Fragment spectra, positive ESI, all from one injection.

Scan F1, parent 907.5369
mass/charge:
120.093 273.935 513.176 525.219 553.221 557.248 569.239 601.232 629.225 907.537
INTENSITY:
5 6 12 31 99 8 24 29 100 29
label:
- - - [C35H29N2O3+] - [C39H34NaO2+] - - - [C55H72N4NaO6+ (precursor)]
Assignment: Best ion formula, uncertain: C55H72N4NaO6+. Another ion of the same compound would help confirm this. (p = 0.82). RT = 756 s

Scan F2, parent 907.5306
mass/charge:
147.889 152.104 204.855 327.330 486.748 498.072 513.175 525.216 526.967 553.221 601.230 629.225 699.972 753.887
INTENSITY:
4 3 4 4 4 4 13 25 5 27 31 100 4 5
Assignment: Best ion formula, uncertain: C55H72N4NaO6+. Another ion of the same compound would help confirm this. Some main peaks are unassigned, so the spectrum may be mixed. RT = 757 s

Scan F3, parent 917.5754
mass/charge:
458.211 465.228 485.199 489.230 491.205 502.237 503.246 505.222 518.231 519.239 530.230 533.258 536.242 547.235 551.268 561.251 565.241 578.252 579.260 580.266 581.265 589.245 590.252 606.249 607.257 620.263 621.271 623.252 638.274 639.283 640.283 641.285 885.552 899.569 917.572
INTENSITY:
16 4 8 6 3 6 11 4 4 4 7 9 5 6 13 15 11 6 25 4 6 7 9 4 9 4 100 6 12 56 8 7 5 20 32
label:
[C32H28NO2+] - - - - [C34H32NO3+] [C32H31N4O2+] - - - [C30H32N3O6+] [C33H33N4O3+] - [C33H31N4O4+] [C33H35N4O4+] [C34H33N4O4+] - [C36H36NO6+] [C34H35N4O5+] - - [C35H33N4O5+] [C37H36NO6+] - [C35H35N4O6+] [C38H38NO7+] [C36H37N4O6+] [C35H35N4O7+] [C36H38N4O7+•] [C36H39N4O7+] - - [C55H73N4O6+ loss of CH4O] [C56H75N4O6+ loss of H2O] [C56H77N4O7+ (precursor)]
Assignment: Best ion formula, uncertain: C56H77N4O7+. (p = 0.56). RT = 764 s.
Possible structures for C56H76N4O7 [M+H]+ (probability): C=Cc1c(C)c2cc3nc(c4c5nc(cc6[nH]c(cc1[nH]2)c(C)c6CC)C(C)=C5C(=O)OC4(OC)C(=O)OC)C(CCC(=O)OCC=C(C)CCCC(C)CCCC(C)CCCC(C)C)C3C 0.06 | C=Cc1c2[nH]c(c1C)C=C1N=C(C(=C(O)C(=O)OC)C3=NC(=CC4=NC(=C2)C(C)=C4CC)C(C)=C3C(=O)OC)C(CCC(=O)OCC=C(C)CCCC(C)CCCC(C)CCCC(C)C)C1C 0.05 | something else 0.89

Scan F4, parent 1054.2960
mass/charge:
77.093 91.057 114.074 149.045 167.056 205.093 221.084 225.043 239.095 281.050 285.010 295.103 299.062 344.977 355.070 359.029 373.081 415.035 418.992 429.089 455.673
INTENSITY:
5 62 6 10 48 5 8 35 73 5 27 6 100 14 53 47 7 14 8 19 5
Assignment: Likely siloxane background ion. (p = 0.95). RT = 767 s

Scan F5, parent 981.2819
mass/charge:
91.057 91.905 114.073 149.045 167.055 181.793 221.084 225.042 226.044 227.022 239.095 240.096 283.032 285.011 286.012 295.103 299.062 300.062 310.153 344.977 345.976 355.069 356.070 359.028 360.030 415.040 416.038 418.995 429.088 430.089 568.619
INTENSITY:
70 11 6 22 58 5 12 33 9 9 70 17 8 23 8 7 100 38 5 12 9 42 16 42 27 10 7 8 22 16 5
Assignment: Likely siloxane background ion. (p = 0.95). RT = 767 s

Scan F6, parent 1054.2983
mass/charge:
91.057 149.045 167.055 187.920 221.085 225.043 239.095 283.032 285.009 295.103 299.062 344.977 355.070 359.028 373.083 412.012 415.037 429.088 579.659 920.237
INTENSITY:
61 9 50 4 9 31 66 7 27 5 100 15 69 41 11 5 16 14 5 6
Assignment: Likely siloxane background ion. (p = 0.95). RT = 768 s

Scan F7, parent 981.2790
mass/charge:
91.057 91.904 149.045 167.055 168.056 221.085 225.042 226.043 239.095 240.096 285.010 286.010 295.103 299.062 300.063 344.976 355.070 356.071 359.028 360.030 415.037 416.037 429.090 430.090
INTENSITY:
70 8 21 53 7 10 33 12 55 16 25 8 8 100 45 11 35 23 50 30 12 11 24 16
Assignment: Likely siloxane background ion. (p = 0.95). RT = 769 s

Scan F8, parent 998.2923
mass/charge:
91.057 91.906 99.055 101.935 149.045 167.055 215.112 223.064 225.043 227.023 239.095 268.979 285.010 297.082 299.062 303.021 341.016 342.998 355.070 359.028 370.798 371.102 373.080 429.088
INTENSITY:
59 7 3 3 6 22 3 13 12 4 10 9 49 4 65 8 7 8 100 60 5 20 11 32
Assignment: Likely siloxane background ion. (p = 0.95). RT = 770 s

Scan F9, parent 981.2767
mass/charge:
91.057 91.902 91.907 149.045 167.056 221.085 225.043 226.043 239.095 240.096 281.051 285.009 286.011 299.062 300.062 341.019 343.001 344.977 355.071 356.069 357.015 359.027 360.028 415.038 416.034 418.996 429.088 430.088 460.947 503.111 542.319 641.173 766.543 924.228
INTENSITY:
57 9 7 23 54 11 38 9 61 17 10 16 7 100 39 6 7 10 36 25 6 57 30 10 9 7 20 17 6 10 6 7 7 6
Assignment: Likely siloxane background ion. (p = 0.95). RT = 771 s

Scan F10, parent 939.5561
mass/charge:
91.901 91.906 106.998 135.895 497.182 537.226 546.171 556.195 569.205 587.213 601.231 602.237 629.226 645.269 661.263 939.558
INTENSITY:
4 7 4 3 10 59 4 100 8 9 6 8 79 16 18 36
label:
- - - - - - - - - - - - [C36H34N2NaO7+] - - [C56H76N4NaO7+ (precursor)]
Assignment: Best ion formula, uncertain: C56H76N4NaO7+. Another ion of the same compound would help confirm this. (p = 0.55). RT = 774 s

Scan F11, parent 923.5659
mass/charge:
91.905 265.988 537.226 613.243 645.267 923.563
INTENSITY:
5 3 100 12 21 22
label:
- - - [C35H34N4NaO5+] [C36H38N4NaO6+] [C56H76N4NaO6+ (precursor)]
Assignment: C56H76N4NaO6+; most likely C56H76N4O6 as [M+Na]+. No structure assigned. Another ion of the same compound would help confirm this. (p = 0.81). RT = 775 s

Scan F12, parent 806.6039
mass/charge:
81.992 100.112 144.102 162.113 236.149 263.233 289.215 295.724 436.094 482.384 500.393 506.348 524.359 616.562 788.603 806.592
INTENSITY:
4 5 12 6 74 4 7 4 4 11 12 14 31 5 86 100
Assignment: Fragments with one fitting formula: 162.113 C7H16NO3+, 100.112 C6H14N+. Formula: undetermined. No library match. RT = 775 s

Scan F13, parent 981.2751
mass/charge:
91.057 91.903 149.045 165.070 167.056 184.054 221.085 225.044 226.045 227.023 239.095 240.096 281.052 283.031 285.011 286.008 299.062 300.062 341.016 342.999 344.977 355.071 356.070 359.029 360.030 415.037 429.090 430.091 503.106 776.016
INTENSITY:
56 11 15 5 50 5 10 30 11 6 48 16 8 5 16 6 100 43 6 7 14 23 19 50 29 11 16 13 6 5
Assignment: Likely siloxane background ion. (p = 0.95). RT = 777 s

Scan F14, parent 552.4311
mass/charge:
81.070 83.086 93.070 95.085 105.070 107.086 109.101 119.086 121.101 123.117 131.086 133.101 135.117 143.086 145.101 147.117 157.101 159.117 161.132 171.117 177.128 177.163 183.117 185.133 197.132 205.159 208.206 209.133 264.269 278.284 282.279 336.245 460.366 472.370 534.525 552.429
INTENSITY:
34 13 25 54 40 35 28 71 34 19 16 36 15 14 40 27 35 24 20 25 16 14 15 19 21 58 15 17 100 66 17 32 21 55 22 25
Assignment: Fragments with one fitting formula: 171.117 C13H15+, 161.132 C12H17+, 159.117 C12H15+, 157.101 C12H13+, 147.117 C11H15+, 145.101 C11H13+, 143.086 C11H11+, 135.117 C10H15+, 133.101 C10H13+, 131.086 C10H11+, 123.117 C9H15+, 121.101 C9H13+, 119.086 C9H11+, 109.101 C8H13+, 107.086 C8H11+, 105.070 C8H9+, 95.085 C7H11+, 93.070 C7H9+, 83.086 C6H11+, 81.070 C6H9+. Formula: undetermined. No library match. RT = 779 s

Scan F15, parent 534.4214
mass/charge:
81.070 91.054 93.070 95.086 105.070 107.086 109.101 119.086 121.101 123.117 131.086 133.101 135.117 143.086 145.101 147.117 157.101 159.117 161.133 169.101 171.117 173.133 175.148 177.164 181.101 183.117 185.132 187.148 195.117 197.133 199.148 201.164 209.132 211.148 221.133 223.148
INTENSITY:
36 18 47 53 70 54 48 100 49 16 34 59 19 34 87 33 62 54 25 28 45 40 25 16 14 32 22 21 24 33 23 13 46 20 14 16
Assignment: Fragments with one fitting formula: 173.133 C13H17+, 171.117 C13H15+, 169.101 C13H13+, 161.133 C12H17+, 159.117 C12H15+, 157.101 C12H13+, 147.117 C11H15+, 145.101 C11H13+, 143.086 C11H11+, 135.117 C10H15+, 133.101 C10H13+, 131.086 C10H11+, 123.117 C9H15+, 121.101 C9H13+, 119.086 C9H11+, 109.101 C8H13+, 107.086 C8H11+, 105.070 C8H9+, 95.086 C7H11+, 93.070 C7H9+, 91.054 C7H7+, 81.070 C6H9+. Commonly read as 91.054 (benzyl or tropylium), though other structures fit. Formula: undetermined. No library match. RT = 779 s

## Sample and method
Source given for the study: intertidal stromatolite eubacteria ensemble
Mass spectrometer: Q Exactive
Preparation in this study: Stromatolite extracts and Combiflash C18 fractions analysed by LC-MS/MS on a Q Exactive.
Setting: intertidal pool
Flag: 3
Material: stromatolite
Project: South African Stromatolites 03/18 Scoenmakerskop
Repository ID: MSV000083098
